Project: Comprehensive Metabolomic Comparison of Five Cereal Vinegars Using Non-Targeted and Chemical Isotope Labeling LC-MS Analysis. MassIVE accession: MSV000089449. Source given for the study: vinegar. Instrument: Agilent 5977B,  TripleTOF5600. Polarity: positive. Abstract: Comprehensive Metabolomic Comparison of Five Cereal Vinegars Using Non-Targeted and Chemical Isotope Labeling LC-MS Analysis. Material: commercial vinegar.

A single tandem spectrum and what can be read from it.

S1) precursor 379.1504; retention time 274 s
70.0643,0.08 C4H8N+ / 72.0809,0.09 C4H10N+ / 72.0875,0.08 / 128.0613,0.21 C10H8+• / 129.0697,0.33 C10H9+ / 130.0618,0.14 / 133.0466,0.08 / 144.0822,0.15 C10H10N+ / 144.1006,0.52 / 146.0621,0.13 / 156.0805,1.00 C11H10N+ / 168.0845,0.11 / 170.0608,0.21 C11H8NO+ / 172.0715,0.16 / 174.0913,0.33 C11H12NO+ / 184.0740,0.13 C9H12O4+• / 188.0665,0.13 / 190.1058,0.10 / 190.1213,0.08 / 212.0735,0.13 / 229.0924,0.17 / 230.0781,0.29 C10H14O6+• / 234.1290,0.28 C17H16N+ / 247.1073,0.89 C13H15N2O3+ / 261.1354,0.08 / 262.1919,0.27 / 297.0526,0.08 / 379.1465,0.38 C18H23N2O7+ precursor
Tentative composition C18H23N2O7+. A better scan would help confirm this. Estimated probability 0.68.
